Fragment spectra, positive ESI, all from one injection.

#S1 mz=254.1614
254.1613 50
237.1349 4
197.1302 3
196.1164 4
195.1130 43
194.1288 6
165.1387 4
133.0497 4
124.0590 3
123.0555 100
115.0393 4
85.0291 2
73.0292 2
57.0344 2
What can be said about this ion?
[M+H]+ of C11H19N5O2; a weak lead is Verpacamide A, NC(N)=NCCCC1NC(=O)C2CCCN2C1=O or something close to it. (p = 0.55). Observed at 574 s.
Structure candidates for C11H19N5O2 [M+H]+, most likely first: Verpacamide A, NC(N)=NCCCC1NC(=O)C2CCCN2C1=O (55%); something else (45%)

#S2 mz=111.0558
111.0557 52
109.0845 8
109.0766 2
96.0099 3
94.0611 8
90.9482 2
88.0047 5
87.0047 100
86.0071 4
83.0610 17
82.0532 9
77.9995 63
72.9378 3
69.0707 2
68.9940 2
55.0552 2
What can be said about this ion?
Mass differences fit CO to 83.0610. Low-mass fragments fit 83.0610 C4H7N2+. No confident formula. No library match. Observed at 576 s.

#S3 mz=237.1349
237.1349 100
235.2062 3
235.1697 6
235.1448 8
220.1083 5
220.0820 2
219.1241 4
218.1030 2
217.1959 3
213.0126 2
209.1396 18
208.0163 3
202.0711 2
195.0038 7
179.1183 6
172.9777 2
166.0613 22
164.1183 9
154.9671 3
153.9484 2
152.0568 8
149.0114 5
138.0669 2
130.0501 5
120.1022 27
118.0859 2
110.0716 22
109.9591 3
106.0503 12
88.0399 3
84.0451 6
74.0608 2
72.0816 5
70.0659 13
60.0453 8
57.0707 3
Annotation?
Mass differences fit NH3 to 220.1083, H2O to 219.1241, CO to 209.1396. Ion formula probably C11H17N4O2+. This ion alone may not settle the call. (p = 0.87). Observed at 577 s.

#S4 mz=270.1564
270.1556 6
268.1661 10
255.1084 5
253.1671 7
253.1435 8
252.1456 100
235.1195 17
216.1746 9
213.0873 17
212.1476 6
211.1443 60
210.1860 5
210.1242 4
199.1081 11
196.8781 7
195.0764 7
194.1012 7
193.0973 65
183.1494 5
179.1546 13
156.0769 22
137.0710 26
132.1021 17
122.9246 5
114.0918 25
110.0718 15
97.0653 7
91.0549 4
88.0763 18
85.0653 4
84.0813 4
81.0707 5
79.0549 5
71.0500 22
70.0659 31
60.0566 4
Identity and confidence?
Mass differences fit H2O to 252.1456, H2O + NH3 to 235.1195. Low-mass fragments fit 156.0769 C6H10N3O2+, 137.0710 C7H9N2O+, 132.1021 C6H14NO2+, 114.0918 C6H12NO+, 110.0718 C5H8N3+, 97.0653 C6H9O+, 88.0763 C4H10NO+. Tentative formulas, best first: C11H20N5O3+ (score 0.74, explains 65%). Top candidate: [M+H]+ of C11H19N5O3. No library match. Observed at 577 s.

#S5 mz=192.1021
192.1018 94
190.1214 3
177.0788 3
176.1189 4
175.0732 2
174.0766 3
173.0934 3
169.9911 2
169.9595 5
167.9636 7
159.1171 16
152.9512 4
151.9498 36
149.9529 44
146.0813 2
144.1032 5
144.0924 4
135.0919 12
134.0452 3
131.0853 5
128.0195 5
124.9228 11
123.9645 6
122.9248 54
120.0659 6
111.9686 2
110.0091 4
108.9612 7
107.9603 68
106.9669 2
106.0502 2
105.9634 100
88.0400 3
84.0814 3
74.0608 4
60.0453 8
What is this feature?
Low-mass fragments fit 135.0919 C8H11N2+. No confident formula. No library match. Observed at 577 s.

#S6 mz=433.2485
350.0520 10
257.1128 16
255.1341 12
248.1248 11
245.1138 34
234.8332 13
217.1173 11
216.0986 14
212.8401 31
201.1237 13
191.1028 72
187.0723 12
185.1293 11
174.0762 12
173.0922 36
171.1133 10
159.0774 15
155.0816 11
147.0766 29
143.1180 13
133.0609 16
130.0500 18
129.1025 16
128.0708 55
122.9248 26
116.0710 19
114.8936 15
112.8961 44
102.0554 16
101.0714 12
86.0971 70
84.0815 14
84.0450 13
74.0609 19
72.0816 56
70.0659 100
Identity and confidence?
Low-mass fragments fit 173.0922 C7H13N2O3+, 147.0766 C5H11N2O3+, 130.0500 C5H8NO3+, 129.1025 C6H13N2O+, 128.0708 C6H10NO2+, 116.0710 C5H10NO2+, 102.0554 C4H8NO2+, 86.0971 C5H12N+. Commonly read as 86.0971 (leucine or isoleucine immonium), though other structures fit. No confident formula. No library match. Observed at 578 s.

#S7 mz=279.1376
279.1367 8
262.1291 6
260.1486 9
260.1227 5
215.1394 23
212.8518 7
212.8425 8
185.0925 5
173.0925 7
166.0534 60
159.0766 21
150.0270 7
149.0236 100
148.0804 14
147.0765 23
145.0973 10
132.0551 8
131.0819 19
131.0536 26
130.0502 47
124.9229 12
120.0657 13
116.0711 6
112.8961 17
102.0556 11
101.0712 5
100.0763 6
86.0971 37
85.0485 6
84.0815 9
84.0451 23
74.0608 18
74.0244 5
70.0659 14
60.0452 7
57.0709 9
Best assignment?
Low-mass fragments fit 159.0766 C6H11N2O3+, 147.0765 C5H11N2O3+, 131.0819 C5H11N2O2+, 130.0502 C5H8NO3+, 120.0657 C4H10NO3+, 102.0556 C4H8NO2+, 86.0971 C5H12N+, 84.0451 C4H6NO+. Commonly read as 86.0971 (leucine or isoleucine immonium), 84.0451 (glutamate or glutamine fragment), though other structures fit. Tentative formulas, best first: C11H23N2O4S+ (score 0.24, explains 68%). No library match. Observed at 578 s.

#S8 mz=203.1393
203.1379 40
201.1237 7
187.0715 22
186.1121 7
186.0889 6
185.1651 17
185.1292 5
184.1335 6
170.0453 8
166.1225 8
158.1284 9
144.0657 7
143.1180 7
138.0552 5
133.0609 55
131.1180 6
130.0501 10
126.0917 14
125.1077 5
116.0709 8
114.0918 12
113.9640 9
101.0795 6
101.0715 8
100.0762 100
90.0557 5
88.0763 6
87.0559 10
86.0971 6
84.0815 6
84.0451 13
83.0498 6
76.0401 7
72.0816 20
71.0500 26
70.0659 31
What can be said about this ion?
C9H19N2O3+; most likely C9H18N2O3 as [M+H]+. No structure assigned. (p = 0.72). Observed at 579 s.

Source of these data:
Organism: Streptomyces nojiriensis
Instrument: Q Exactive HF
Preparation in this study: Culture extract analysed by LC-MS/MS on a Q Exactive HF; HPLC with UV detection at 310 and 420 nm; molecular networking on GNPS.
Run details: genotype: wild type; strain: JCM 3382; material: culture extract; genome: CP071139
Data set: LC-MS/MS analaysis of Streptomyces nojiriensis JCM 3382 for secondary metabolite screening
